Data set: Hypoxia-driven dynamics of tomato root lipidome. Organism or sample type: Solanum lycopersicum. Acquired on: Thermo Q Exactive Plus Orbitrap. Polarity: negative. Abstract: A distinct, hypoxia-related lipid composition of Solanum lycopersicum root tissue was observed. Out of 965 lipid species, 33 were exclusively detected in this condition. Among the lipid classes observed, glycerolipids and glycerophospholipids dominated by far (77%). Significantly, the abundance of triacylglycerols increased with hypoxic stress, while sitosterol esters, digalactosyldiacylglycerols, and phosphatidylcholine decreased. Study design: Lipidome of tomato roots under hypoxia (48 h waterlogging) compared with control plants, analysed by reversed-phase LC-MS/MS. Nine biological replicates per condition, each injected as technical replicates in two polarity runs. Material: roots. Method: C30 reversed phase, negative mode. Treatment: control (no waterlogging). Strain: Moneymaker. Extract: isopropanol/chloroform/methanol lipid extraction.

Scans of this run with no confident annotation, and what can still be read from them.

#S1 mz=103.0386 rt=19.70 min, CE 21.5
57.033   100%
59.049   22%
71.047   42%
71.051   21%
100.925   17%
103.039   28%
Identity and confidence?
Neutral losses: CO2 to 59.049, CH2O2 to 57.033.

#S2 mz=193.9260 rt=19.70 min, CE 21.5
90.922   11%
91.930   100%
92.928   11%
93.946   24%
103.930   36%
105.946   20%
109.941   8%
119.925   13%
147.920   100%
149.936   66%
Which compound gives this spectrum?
Likely inorganic or metal-containing ion. Confidence 0.80.

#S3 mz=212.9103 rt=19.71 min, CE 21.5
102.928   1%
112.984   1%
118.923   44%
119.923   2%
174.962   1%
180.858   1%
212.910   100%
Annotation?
Likely inorganic or metal-containing ion. Confidence 0.80.

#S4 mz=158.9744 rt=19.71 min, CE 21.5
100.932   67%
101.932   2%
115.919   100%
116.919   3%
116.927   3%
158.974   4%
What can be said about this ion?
Likely inorganic or metal-containing ion. Confidence 0.80.

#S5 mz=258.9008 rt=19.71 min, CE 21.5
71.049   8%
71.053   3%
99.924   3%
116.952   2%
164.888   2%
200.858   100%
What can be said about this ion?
Likely inorganic or metal-containing ion. A better scan would help confirm this. Confidence 0.78.

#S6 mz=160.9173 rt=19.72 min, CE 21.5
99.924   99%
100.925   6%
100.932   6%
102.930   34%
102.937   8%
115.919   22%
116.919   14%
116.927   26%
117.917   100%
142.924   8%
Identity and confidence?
Likely inorganic or metal-containing ion. Confidence 0.80. The spectrum may be mixed.

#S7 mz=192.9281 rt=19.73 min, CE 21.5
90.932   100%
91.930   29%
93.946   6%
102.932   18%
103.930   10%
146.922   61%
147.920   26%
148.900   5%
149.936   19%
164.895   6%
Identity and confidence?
Likely inorganic or metal-containing ion. Confidence 0.80.

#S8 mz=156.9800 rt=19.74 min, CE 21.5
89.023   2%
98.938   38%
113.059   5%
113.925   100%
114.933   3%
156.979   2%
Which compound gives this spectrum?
Likely inorganic or metal-containing ion. Confidence 0.80.

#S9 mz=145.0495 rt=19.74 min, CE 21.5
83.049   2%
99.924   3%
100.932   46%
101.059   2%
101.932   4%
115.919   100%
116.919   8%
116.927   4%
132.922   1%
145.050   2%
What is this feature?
Likely inorganic or metal-containing ion. Confidence 0.80. The spectrum may be mixed.

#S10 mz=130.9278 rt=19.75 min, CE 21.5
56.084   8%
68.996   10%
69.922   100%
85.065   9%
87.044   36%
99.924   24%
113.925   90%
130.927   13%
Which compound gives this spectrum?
Likely inorganic or metal-containing ion. Confidence 0.80.

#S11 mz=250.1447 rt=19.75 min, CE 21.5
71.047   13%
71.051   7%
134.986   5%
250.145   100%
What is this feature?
Likely inorganic or metal-containing ion. A better scan would help confirm this. Confidence 0.78.

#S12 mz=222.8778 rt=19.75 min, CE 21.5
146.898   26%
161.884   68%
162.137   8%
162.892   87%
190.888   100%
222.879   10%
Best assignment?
Likely inorganic or metal-containing ion. Confidence 0.80.

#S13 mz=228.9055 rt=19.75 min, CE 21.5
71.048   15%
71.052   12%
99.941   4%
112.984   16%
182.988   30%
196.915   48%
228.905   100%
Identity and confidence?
Likely inorganic or metal-containing ion. Confidence 0.80.

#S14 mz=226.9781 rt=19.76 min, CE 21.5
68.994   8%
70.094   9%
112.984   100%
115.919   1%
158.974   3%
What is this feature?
Likely inorganic or metal-containing ion. A better scan would help confirm this. Confidence 0.78.

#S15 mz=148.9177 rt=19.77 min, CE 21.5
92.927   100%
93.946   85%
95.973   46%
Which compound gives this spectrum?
Likely inorganic or metal-containing ion. A better scan would help confirm this. Confidence 0.78.
